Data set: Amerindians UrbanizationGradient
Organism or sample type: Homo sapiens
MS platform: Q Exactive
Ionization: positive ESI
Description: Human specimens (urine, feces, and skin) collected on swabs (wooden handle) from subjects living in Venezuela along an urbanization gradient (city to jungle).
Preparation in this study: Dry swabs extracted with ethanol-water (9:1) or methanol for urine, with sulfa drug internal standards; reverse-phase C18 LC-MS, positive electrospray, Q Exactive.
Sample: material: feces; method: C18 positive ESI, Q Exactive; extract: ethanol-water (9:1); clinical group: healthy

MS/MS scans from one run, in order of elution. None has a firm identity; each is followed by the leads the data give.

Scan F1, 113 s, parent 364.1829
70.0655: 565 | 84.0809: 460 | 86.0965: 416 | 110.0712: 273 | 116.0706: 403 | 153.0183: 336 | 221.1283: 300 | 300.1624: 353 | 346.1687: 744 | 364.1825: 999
Fragments with one fitting formula: 116.0706 C5H10NO2+, 86.0965 C5H12N+, 84.0809 C5H10N+, 70.0655 C4H8N+.

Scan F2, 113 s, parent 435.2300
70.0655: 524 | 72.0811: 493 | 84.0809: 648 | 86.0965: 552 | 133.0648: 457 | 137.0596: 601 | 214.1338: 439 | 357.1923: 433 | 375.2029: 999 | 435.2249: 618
Fragments with one fitting formula: 86.0965 C5H12N+, 84.0809 C5H10N+, 72.0811 C4H10N+, 70.0655 C4H8N+.

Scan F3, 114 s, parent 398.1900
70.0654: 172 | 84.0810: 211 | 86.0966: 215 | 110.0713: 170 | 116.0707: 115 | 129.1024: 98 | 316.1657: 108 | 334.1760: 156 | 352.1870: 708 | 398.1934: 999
Best ion formula, uncertain: C18H28N3O7+. Confidence 0.72.
Peaks: 398.1934 C18H28N3O7+ (precursor) | 352.1870 C17H26N3O5+ loss of CH2O2 | 334.1760 C17H24N3O4+ loss of CH2O2 + H2O | 316.1657 C17H22N3O3+ loss of CH6O4 | 129.1024 C6H13N2O+ | 116.0707 C5H10NO2+ | 110.0713 C5H8N3+ | 86.0966 C5H12N+ | 84.0810 C5H10N+ | 70.0654 C4H8N+

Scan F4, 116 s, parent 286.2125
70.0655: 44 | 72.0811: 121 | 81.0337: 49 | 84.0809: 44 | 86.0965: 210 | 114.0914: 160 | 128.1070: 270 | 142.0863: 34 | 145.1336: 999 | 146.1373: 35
Fragments with one fitting formula: 86.0965 C5H12N+, 72.0811 C4H10N+. Ranked ion formulas (unconfirmed): C14H28N3O3+ (94% of fragment height).

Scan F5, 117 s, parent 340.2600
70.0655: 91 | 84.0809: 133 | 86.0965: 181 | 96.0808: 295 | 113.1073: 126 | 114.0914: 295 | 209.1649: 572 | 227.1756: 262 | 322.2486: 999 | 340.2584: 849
Likely O=C1CCCCCNC(=O)CCCCCNC(=O)CCCCCN1 (C18H33N3O3, [M+H]+). Class: Lactams. Confidence 0.72.
Chance of each structure for C18H33N3O3 [M+H]+: O=C1CCCCCNC(=O)CCCCCNC(=O)CCCCCN1, p=0.72 | other, p=0.28
Peaks: 340.2584 C18H34N3O3+ (precursor) | 322.2486 C18H32N3O2+ loss of H2O | 227.1756 C12H23N2O2+ loss of C6H11NO | 209.1649 C12H21N2O+ loss of C6H13NO2 | 114.0914 C6H12NO+ | 113.1073 C6H13N2+ | 96.0808 C6H10N+ | 86.0965 C5H12N+ | 84.0809 C5H10N+ | 70.0655 C4H8N+

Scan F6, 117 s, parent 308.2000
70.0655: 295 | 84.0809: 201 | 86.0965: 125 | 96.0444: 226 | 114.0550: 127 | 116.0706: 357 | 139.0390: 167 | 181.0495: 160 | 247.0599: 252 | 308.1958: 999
Fragments with one fitting formula: 116.0706 C5H10NO2+, 86.0965 C5H12N+, 84.0809 C5H10N+, 70.0655 C4H8N+.

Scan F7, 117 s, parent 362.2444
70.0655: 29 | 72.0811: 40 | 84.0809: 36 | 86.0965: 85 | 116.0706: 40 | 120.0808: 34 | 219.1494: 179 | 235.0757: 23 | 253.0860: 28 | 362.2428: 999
Fragments with one fitting formula: 120.0808 C8H10N+, 116.0706 C5H10NO2+, 86.0965 C5H12N+, 84.0809 C5H10N+, 72.0811 C4H10N+, 70.0655 C4H8N+. Ranked ion formulas (unconfirmed): C20H32N3O3+ (87% of fragment height).

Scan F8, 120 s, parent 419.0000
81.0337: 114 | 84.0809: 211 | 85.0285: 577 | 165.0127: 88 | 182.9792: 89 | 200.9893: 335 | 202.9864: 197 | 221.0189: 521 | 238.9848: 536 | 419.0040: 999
Fragments with one fitting formula: 85.0285 C4H5O2+, 84.0809 C5H10N+.

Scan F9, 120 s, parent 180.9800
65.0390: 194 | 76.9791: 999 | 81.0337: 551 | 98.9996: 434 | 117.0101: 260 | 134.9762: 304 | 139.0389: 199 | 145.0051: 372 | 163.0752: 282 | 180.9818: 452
No annotation.

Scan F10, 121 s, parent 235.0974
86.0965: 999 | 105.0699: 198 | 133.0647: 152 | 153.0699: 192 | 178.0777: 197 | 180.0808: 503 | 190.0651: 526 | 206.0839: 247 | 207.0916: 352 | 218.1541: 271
Likely formula C14H10N4 ([M+H]+, ion C14H11N4+).

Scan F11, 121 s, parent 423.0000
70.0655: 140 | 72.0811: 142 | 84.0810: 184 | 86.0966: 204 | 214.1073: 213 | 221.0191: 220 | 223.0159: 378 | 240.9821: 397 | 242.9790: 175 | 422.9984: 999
Fragments with one fitting formula: 86.0966 C5H12N+, 84.0810 C5H10N+, 72.0811 C4H10N+, 70.0655 C4H8N+.

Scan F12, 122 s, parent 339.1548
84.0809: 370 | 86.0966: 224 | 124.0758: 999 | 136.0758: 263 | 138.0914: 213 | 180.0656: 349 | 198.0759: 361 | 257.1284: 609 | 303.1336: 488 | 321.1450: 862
Best ion formula, uncertain: C14H24N2NaO6+. Another ion of the same compound would help confirm this. Confidence 0.51.
Peaks: 198.0759 C9H12NO4+ loss of C5H12NNaO2 | 180.0656 C9H10NO3+ loss of C5H14NNaO3 | 138.0914 C8H12NO+ | 136.0758 C8H10NO+ | 124.0758 C7H10NO+ | 86.0966 C5H12N+ | 84.0809 C5H10N+

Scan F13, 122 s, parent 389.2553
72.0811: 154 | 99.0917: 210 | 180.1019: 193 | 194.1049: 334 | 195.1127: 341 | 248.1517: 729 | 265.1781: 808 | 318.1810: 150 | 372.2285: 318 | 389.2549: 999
Precursor loses NH3 to 372.2285. Ranked ion formulas (unconfirmed): C21H33N4O3+ (94% of fragment height). If right, neutral C21H32N4O3, [M+H]+. If C21H33N4O3+: main product ions: 372.2285 C21H30N3O3+, 318.1810 C17H24N3O3+, 195.1127 C10H15N2O2+, 180.1019 C10H14NO2+, 99.0917 C5H11N2+, 72.0811 C4H10N+.

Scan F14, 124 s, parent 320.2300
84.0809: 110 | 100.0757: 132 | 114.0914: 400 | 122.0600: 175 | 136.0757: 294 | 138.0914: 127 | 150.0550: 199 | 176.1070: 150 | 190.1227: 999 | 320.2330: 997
Fragments with one fitting formula: 84.0809 C5H10N+.

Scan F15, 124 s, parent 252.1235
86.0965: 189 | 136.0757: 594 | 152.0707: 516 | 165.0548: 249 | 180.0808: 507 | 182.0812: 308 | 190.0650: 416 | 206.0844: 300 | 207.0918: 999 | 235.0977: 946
Best ion formula, uncertain: C13H18NO4+. Confidence 0.66.
Peaks: 235.0977 C13H15O4+ loss of NH3 | 182.0812 C9H12NO3+ loss of C4H6O | 180.0808 C13H10N+ loss of H8O4 | 165.0548 C9H9O3+ loss of C4H9NO | 152.0707 C8H10NO2+ loss of C5H8O2 | 136.0757 C8H10NO+ loss of C5H8O3 | 86.0965 C5H12N+ loss of C8H6O4

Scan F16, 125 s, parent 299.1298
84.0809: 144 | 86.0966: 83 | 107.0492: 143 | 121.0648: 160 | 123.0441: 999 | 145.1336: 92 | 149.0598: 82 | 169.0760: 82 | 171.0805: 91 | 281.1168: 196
Fragments with one fitting formula: 86.0966 C5H12N+, 84.0809 C5H10N+.

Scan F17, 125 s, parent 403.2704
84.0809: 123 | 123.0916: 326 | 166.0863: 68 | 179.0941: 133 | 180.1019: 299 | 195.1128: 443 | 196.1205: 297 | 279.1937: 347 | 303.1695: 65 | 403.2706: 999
Ranked ion formulas (unconfirmed): C22H35N4O3+ (97% of fragment height). If right, neutral C22H34N4O3, [M+H]+. If C22H35N4O3+: fragment formulas: 303.1695 C17H23N2O3+, 195.1128 C10H15N2O2+, 180.1019 C10H14NO2+, 166.0863 C9H12NO2+, 123.0916 C7H11N2+, 84.0809 C5H10N+.

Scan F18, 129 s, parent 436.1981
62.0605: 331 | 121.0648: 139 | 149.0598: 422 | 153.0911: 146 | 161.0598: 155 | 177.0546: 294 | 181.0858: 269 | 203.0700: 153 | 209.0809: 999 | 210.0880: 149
Best ion formula, uncertain: C22H30NO8+. A better scan would help confirm this. Confidence 0.67.
Peaks: 210.0880 C11H14O4+• | 209.0809 C11H13O4+ | 203.0700 C12H11O3+ | 181.0858 C10H13O3+ | 177.0546 C10H9O3+ | 161.0598 C10H9O2+ | 153.0911 C9H13O2+ | 149.0598 C9H9O2+ | 121.0648 C8H9O+

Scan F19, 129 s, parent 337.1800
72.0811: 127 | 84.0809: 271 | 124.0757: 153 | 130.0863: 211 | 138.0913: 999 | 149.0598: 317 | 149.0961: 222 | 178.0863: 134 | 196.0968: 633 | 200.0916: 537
Fragments with one fitting formula: 84.0809 C5H10N+, 72.0811 C4H10N+.

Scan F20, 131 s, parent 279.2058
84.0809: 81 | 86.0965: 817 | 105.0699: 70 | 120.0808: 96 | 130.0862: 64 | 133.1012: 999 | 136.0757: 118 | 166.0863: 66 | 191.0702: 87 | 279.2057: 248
Best ion formula, uncertain: C16H27N2O2+. Confidence 0.76.
Peaks: 279.2057 C16H27N2O2+ (precursor) | 166.0863 C9H12NO2+ loss of C7H15N | 136.0757 C8H10NO+ loss of C8H17NO | 133.1012 C10H13+ loss of C6H14N2O2 | 130.0862 C6H12NO2+ loss of C10H15N | 120.0808 C8H10N+ loss of C8H17NO2 | 105.0699 C8H9+ loss of C8H18N2O2 | 86.0965 C5H12N+ loss of C11H15NO2 | 84.0809 C5H10N+ loss of C11H17NO2

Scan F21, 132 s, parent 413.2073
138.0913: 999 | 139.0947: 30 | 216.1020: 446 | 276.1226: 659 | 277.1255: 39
Ranked ion formulas (unconfirmed): C23H29N2O5+ (87% of fragment height). If right, neutral C23H28N2O5, [M+H]+. If C23H29N2O5+: fragment formulas: 276.1226 C15H18NO4+, 216.1020 C13H14NO2+, 138.0913 C8H12NO+.

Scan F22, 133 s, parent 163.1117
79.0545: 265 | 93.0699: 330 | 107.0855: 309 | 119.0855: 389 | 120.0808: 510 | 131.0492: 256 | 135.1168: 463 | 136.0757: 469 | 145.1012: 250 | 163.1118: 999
Precursor loses H2O to 145.1012, CO to 135.1168. Fragments with one fitting formula: 145.1012 C11H13+, 135.1168 C10H15+, 120.0808 C8H10N+, 119.0855 C9H11+, 107.0855 C8H11+, 93.0699 C7H9+, 79.0545 C6H7+.

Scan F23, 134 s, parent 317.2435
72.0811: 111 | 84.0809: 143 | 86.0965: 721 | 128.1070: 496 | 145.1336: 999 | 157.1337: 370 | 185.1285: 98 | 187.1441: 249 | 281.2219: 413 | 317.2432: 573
Best ion formula, uncertain: C16H33N2O4+. Confidence 0.53.
Peaks: 317.2432 C16H33N2O4+ (precursor) | 281.2219 C16H29N2O2+ loss of 2 H2O | 187.1441 C9H19N2O2+ loss of C7H14O2 | 185.1285 C9H17N2O2+ loss of C7H16O2 | 157.1337 C8H17N2O+ loss of C8H16O3 | 145.1336 C7H17N2O+ loss of C9H16O3 | 128.1070 C7H14NO+ loss of C9H19NO3 | 86.0965 C5H12N+ | 84.0809 C5H10N+ | 72.0811 C4H10N+

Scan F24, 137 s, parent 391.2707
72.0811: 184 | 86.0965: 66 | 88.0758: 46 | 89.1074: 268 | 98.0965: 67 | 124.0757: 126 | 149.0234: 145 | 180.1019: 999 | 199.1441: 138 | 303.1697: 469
Ranked ion formulas (unconfirmed): C21H35N4O3+ (94% of fragment height). If right, neutral C21H34N4O3, [M+H]+. If C21H35N4O3+: fragment formulas: 303.1697 C17H23N2O3+, 199.1441 C10H19N2O2+, 180.1019 C10H14NO2+, 149.0234 C8H5O3+, 124.0757 C7H10NO+, 98.0965 C6H12N+, 89.1074 C4H13N2+, 88.0758 C4H10NO+, 86.0965 C5H12N+, 72.0811 C4H10N+.

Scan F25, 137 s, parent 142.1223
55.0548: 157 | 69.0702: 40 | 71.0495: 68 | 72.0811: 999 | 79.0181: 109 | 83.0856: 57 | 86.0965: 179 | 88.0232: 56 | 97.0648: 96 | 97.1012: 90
Likely formula C8H15NO ([M+H]+, ion C8H16NO+). Confidence 0.72.
Chance of each structure for C8H15NO [M+H]+: 5-amino-6-methylhept-1-en-3-one, C=CC(=O)CC(N)C(C)C, p=0.07 | 4-amino-2,5-dimethylhex-1-en-3-one, C=C(C)C(=O)C(N)C(C)C, p=0.06 | other, p=0.87
Peaks: 97.1012 C7H13+ loss of CH3NO | 97.0648 C6H9O+ loss of C2H7N | 86.0965 C5H12N+ loss of C3H4O | 83.0856 C6H11+ loss of C2H5NO | 72.0811 C4H10N+ loss of C4H6O | 71.0495 C4H7O+ loss of C4H9N | 69.0702 C5H9+ loss of C3H7NO | 55.0548 C4H7+ loss of C4H9NO

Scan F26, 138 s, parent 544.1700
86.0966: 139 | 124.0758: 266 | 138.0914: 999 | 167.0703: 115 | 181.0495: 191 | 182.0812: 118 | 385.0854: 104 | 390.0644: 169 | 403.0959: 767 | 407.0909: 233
Fragments with one fitting formula: 86.0966 C5H12N+.

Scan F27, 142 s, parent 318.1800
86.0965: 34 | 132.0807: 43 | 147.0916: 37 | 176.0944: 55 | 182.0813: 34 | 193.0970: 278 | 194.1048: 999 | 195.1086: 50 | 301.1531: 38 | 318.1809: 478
Best ion formula, uncertain: C17H24N3O3+. Confidence 0.82.
Peaks: 318.1809 C17H24N3O3+ (precursor) | 194.1048 C10H14N2O2+• | 193.0970 C10H13N2O2+ loss of C7H11NO | 132.0807 C9H10N+ loss of C8H14N2O3

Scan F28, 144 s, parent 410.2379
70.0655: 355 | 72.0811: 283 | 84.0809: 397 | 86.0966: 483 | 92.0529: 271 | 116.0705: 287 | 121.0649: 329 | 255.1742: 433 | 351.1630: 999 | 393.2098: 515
Precursor loses C3H9N to 351.1630. Fragments with one fitting formula: 116.0705 C5H10NO2+, 86.0966 C5H12N+, 84.0809 C5H10N+, 72.0811 C4H10N+, 70.0655 C4H8N+. Ranked ion formulas (unconfirmed): C22H36NO4S+ (88% of fragment height).

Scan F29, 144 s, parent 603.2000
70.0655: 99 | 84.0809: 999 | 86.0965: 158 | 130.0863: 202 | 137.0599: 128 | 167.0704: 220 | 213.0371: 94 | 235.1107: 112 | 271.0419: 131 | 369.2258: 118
Fragments with one fitting formula: 86.0965 C5H12N+, 84.0809 C5H10N+, 70.0655 C4H8N+. Ranked ion formulas (unconfirmed): C29H35N2O10S+ (100% of fragment height).

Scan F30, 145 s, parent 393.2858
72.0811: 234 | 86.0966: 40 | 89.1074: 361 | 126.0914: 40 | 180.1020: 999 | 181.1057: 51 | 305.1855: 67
Fragments with one fitting formula: 89.1074 C4H13N2+, 72.0811 C4H10N+. Ranked ion formulas (unconfirmed): C21H37N4O3+ (88% of fragment height).

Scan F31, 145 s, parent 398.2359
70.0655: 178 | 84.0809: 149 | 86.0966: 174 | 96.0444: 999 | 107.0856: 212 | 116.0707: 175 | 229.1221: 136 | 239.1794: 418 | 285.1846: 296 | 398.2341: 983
Ranked ion formulas (unconfirmed): C21H36NO4S+ (88% of fragment height). If right, neutral C21H35NO4S, [M+H]+. If C21H36NO4S+: assigned ions: 285.1846 C19H25O2+, 239.1794 C18H23+, 116.0707 C5H10NO2+, 107.0856 C8H11+, 96.0444 C5H6NO+, 86.0966 C5H12N+, 84.0809 C5H10N+, 70.0655 C4H8N+.

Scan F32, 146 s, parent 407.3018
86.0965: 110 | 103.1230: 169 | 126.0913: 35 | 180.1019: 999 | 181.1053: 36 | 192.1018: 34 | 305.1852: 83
Fragments with one fitting formula: 103.1230 C5H15N2+, 86.0965 C5H12N+. Ranked ion formulas (unconfirmed): C22H39N4O3+ (89% of fragment height).

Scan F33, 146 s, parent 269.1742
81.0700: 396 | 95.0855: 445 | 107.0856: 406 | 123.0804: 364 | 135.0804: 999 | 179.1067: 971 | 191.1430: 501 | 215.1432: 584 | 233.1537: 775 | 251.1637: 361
Precursor loses H2O to 251.1637, 2 H2O to 233.1537, 3 H2O to 215.1432. Fragments with one fitting formula: 107.0856 C8H11+, 95.0855 C7H11+, 81.0700 C6H9+.

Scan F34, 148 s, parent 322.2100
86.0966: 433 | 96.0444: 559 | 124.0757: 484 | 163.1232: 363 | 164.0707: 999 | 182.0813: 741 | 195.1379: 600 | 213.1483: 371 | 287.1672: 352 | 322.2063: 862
Fragments with one fitting formula: 86.0966 C5H12N+.
